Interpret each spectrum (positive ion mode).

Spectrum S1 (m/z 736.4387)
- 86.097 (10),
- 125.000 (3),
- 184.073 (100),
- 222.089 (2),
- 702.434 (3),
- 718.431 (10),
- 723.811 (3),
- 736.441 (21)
Mass differences fit H2O to 718.431. Low-mass fragments fit 86.097 C5H12N+. Eluted at 475 s.

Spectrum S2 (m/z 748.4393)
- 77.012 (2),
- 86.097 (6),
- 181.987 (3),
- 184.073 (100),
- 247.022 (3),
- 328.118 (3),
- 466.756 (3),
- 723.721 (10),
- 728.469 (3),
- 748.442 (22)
Low-mass fragments fit 86.097 C5H12N+. Candidate ion formulas, none certain: C37H67NO12P+ (61% of fragment height). Eluted at 475 s.

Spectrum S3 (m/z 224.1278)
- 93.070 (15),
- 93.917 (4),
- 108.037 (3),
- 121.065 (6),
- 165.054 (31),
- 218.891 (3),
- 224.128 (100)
Composition C12H18NO3+; not identified further. A better scan would help confirm this. Eluted at 475 s.
Fragment ions: 93.070: C7H9+ loss of C5H9NO3 | 121.065: C8H9O+ loss of C4H9NO2 | 165.054: C9H9O3+ loss of C3H9N | 224.128: C12H18NO3+ (precursor)

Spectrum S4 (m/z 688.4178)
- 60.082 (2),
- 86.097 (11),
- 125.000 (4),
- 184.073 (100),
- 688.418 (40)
Ion C35H63NO10P+, likely [M+H]+ of C35H62NO10P; structure open. Eluted at 477 s.
Fragment ions: 86.097: C5H12N+ | 688.418: C35H63NO10P+ (precursor)

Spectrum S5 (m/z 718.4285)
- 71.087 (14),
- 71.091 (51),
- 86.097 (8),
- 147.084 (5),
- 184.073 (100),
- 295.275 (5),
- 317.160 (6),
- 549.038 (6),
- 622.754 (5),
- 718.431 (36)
Tentatively the lipid PC 28:4;O3 (C36H64NO11P, [M+H]+). A better scan would help confirm this. Eluted at 492 s.
Fragment ions: 71.087: C5H11+ | 86.097: C5H12N+ | 317.160: C15H25O7+ | 718.431: C36H65NO11P+ (precursor)

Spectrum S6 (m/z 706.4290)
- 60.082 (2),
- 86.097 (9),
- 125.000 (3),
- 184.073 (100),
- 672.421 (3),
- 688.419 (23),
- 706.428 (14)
Best ion formula, uncertain: C35H65NO11P+. Eluted at 494 s.
Fragment ions: 86.097: C5H12N+ | 688.419: C35H63NO10P+ loss of H2O | 706.428: C35H65NO11P+ (precursor)

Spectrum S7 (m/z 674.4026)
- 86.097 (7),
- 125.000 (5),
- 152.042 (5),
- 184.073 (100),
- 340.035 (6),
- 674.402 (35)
Ion C34H61NO10P+, likely [M+H]+ of C34H60NO10P; structure open. Likely class: Glycerophospholipids. Eluted at 497 s.
Fragment ions: 86.097: C5H12N+ | 674.402: C34H61NO10P+ (precursor)

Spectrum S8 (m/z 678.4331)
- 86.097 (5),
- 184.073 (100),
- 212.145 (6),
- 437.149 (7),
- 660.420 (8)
Low-mass fragments fit 86.097 C5H12N+. Candidate ion formulas, none certain: C41H60NO7+ (86% of fragment height). Eluted at 497 s.

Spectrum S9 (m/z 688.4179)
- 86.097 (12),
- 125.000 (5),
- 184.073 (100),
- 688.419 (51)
Ion C35H63NO10P+, likely [M+H]+ of C35H62NO10P; structure open. Eluted at 498 s.
Fragment ions: 86.097: C5H12N+ | 688.419: C35H63NO10P+ (precursor)

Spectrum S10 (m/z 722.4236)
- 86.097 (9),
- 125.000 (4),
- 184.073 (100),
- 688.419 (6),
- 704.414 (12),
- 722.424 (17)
Candidate ion formulas, none certain: C35H65NO12P+ (95% of fragment height). If right, neutral C35H64NO12P, [M+H]+. If C35H65NO12P+: assigned ions: 704.414 C35H63NO11P+, 86.097 C5H12N+. Eluted at 500 s.

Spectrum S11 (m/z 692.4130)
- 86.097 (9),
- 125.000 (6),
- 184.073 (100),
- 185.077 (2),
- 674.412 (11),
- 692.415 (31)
Ion C34H63NO11P+, likely [M+H]+ of C34H62NO11P; structure open. Likely class: Glycerophospholipids. Eluted at 503 s.
Fragment ions: 86.097: C5H12N+ | 692.415: C34H63NO11P+ (precursor)

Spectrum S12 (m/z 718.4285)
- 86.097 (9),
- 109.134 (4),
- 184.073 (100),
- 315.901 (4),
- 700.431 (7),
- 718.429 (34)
Low-mass fragments fit 86.097 C5H12N+. Candidate ion formulas, none certain: C36H65NO11P+ (66% of fragment height). Eluted at 504 s.

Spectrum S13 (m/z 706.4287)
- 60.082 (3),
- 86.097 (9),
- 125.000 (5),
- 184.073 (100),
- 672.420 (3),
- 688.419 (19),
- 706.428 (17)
Best ion formula, uncertain: C35H65NO11P+. Eluted at 505 s.
Fragment ions: 86.097: C5H12N+ | 688.419: C35H63NO10P+ loss of H2O | 706.428: C35H65NO11P+ (precursor)

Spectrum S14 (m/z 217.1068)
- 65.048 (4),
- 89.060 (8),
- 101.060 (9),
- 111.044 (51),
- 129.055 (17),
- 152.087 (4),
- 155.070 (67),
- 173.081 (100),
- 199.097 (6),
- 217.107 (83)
[M+H]+ of C10H16O5; best candidate, uncertain: Lactone G (AA-DEG), O=C1CCCCC(=O)OCCOCCO1. A better scan would help confirm this. Eluted at 505 s.
Fragment ions: 89.060: C4H9O2+ loss of C6H8O3 | 101.060: C5H9O2+ loss of C5H8O3 | 111.044: C6H7O2+ loss of C4H10O3 | 129.055: C6H9O3+ loss of C4H8O2 | 155.070: C8H11O3+ loss of C2H6O2 | 173.081: C8H13O4+ loss of C2H4O | 199.097: C10H15O4+ loss of H2O | 217.107: C10H17O5+ (precursor)
Structure candidates for C10H16O5 [M+H]+, most likely first: Lactone G (AA-DEG), O=C1CCCCC(=O)OCCOCCO1 (58%) | none of these (42%)

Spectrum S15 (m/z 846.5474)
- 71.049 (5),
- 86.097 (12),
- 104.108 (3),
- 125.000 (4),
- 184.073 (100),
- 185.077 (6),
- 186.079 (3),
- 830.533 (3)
Tentatively the lipid PC 36:4;O4 (C44H80NO12P, [M+H]+). Eluted at 506 s.
Fragment ions: 71.049: C4H7O+ | 86.097: C5H12N+

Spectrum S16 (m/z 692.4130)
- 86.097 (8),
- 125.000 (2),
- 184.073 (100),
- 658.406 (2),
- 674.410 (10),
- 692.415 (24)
Ion C34H63NO11P+, likely [M+H]+ of C34H62NO11P; structure open. Likely class: Glycerophospholipids. Eluted at 514 s.
Fragment ions: 86.097: C5H12N+ | 692.415: C34H63NO11P+ (precursor)

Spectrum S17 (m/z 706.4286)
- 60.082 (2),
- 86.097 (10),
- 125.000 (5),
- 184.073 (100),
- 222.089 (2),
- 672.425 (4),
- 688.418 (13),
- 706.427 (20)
Best ion formula, uncertain: C35H65NO11P+. Eluted at 515 s.
Fragment ions: 86.097: C5H12N+ | 706.427: C35H65NO11P+ (precursor)

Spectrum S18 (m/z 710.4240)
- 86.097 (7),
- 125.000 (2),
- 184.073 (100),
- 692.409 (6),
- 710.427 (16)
[M+H]+ of C34H64NO12P; a weak lead is CCCCCOC(=O)CCCCCCC(=O)OCC(COP(=O)([O-])OCC[N+](C)(C)C)OC(=O)CCCCCCC(=O)OCCCCC or something close to it. Likely class: Glycerophospholipids. Eluted at 520 s.
Fragment ions: 86.097: C5H12N+ | 710.427: C34H65NO12P+ (precursor)
Structure candidates for C34H64NO12P [M+H]+, most likely first: CCCCCOC(=O)CCCCCCC(=O)OCC(COP(=O)([O-])OCC[N+](C)(C)C)OC(=O)CCCCCCC(=O)OCCCCC (14%) | CCCCCCCCOC(=O)CCCCCCCC(=O)OCC(COP(=O)([O-])OCC[N+](C)(C)C)OC(=O)CCCCCCCC(=O)O (in silico) (3%) | none of these (83%)

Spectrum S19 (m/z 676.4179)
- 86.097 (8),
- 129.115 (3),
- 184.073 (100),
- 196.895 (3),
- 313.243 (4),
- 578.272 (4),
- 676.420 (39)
Tentatively the lipid PC 26:3;O2 (C34H62NO10P, [M+H]+). Eluted at 520 s.
Fragment ions: 86.097: C5H12N+ | 676.420: C34H63NO10P+ (precursor)

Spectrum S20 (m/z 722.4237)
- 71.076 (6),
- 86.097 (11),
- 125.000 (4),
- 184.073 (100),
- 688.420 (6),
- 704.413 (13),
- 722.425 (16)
Candidate ion formulas, none certain: C35H65NO12P+ (89% of fragment height). If right, neutral C35H64NO12P, [M+H]+. If C35H65NO12P+: assigned ions: 704.413 C35H63NO11P+, 86.097 C5H12N+. Eluted at 521 s.

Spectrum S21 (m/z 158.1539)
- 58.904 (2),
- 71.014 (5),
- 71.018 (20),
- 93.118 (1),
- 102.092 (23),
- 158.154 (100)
Ion C9H20NO+, likely [M+H]+ of C9H19NO; structure open. Eluted at 521 s.

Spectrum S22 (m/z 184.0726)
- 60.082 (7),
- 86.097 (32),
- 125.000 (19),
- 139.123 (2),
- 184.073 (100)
Composition C5H15NO4P+; not identified further. Eluted at 522 s.
Fragment ions: 60.082: C3H10N+ loss of C2H5O4P | 86.097: C5H12N+ loss of H3PO4
Structure candidates for C5H14NO4P [M]+, most likely first: Phosphocholine, C[N+](C)(C)CCOP(=O)([O-])O (48%) | none of these (52%)

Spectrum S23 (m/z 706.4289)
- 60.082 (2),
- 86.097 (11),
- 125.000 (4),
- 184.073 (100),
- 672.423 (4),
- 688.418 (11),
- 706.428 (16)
Best ion formula, uncertain: C35H65NO11P+. Eluted at 525 s.
Fragment ions: 86.097: C5H12N+ | 706.428: C35H65NO11P+ (precursor)

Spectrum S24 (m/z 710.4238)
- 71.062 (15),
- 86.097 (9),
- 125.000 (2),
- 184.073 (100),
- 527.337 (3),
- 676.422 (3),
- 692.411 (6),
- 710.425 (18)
[M+H]+ of C34H64NO12P; a weak lead is CCCCCOC(=O)CCCCCCC(=O)OCC(COP(=O)([O-])OCC[N+](C)(C)C)OC(=O)CCCCCCC(=O)OCCCCC or something close to it. Likely class: Glycerophospholipids. Eluted at 531 s.
Fragment ions: 86.097: C5H12N+ | 710.425: C34H65NO12P+ (precursor)
Structure candidates for C34H64NO12P [M+H]+, most likely first: CCCCCOC(=O)CCCCCCC(=O)OCC(COP(=O)([O-])OCC[N+](C)(C)C)OC(=O)CCCCCCC(=O)OCCCCC (13%) | CCCCCCCCOC(=O)CCCCCCCC(=O)OCC(COP(=O)([O-])OCC[N+](C)(C)C)OC(=O)CCCCCCCC(=O)O (in silico) (3%) | none of these (84%)

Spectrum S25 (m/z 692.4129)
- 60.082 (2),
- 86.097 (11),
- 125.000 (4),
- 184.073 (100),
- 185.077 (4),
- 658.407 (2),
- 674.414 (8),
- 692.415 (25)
Ion C34H63NO11P+, likely [M+H]+ of C34H62NO11P; structure open. Likely class: Glycerophospholipids. Eluted at 536 s.
Fragment ions: 86.097: C5H12N+ | 692.415: C34H63NO11P+ (precursor)

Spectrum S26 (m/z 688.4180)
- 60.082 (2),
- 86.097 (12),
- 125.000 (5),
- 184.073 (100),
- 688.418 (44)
Ion C35H63NO10P+, likely [M+H]+ of C35H62NO10P; structure open. Eluted at 539 s.
Fragment ions: 86.097: C5H12N+ | 688.418: C35H63NO10P+ (precursor)

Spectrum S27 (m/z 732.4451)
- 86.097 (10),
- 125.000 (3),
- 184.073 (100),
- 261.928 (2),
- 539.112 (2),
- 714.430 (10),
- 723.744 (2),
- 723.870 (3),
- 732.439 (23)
Low-mass fragments fit 86.097 C5H12N+. Candidate ion formulas, none certain: C37H67NO11P+ (44% of fragment height). Eluted at 539 s.

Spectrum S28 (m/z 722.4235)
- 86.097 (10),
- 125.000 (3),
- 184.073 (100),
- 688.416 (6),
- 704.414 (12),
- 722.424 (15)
Mass differences fit H2O to 704.414. Low-mass fragments fit 86.097 C5H12N+. Eluted at 541 s.

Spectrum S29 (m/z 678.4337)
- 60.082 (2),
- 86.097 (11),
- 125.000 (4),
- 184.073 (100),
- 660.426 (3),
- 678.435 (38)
Low-mass fragments fit 86.097 C5H12N+. Candidate ion formulas, none certain: C34H65NO10P+ (89% of fragment height); C39H61NNaO7+ (89% of fragment height). If right, neutral C34H64NO10P, [M+H]+. Eluted at 544 s.

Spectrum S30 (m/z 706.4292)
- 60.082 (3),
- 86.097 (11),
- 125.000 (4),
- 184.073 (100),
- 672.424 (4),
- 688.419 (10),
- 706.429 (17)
Best ion formula, uncertain: C35H65NO11P+. Eluted at 547 s.
Fragment ions: 86.097: C5H12N+ | 688.419: C35H63NO10P+ loss of H2O | 706.429: C35H65NO11P+ (precursor)

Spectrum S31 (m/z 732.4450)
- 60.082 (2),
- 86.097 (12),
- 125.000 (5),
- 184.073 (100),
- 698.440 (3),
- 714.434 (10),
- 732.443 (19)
Best ion formula, uncertain: C37H67NO11P+. Eluted at 550 s.
Fragment ions: 86.097: C5H12N+ | 732.443: C37H67NO11P+ (precursor)

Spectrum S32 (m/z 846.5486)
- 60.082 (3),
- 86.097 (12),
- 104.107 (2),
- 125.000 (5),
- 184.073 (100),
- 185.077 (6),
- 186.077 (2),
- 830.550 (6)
Tentatively the lipid PC 36:4;O4 (C44H80NO12P, [M+H]+). Eluted at 551 s.
Fragment ions: 86.097: C5H12N+

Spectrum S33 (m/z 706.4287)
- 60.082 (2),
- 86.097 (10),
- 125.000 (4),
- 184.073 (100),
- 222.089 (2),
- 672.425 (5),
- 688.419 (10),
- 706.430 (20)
Best ion formula, uncertain: C35H65NO11P+. Eluted at 558 s.
Fragment ions: 86.097: C5H12N+ | 688.419: C35H63NO10P+ loss of H2O | 706.430: C35H65NO11P+ (precursor)

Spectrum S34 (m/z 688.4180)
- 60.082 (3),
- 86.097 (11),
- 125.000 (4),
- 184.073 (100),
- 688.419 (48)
Ion C35H63NO10P+, likely [M+H]+ of C35H62NO10P; structure open. Eluted at 561 s.
Fragment ions: 86.097: C5H12N+ | 688.419: C35H63NO10P+ (precursor)

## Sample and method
MS platform: Q Exactive
Study design: LC-MS/MS data from mouse whole brain lipid extracts and lipid standard mixes were acquired to support FDR-controlled metabolite annotation for imaging mass spectrometry. The runs differ mainly in collision energy and sample type (brain extract vs standard mix).
Sample: material: lipid standard mix; method: reverse phase LC, Q Exactive, positive mode; run type: standard
Study: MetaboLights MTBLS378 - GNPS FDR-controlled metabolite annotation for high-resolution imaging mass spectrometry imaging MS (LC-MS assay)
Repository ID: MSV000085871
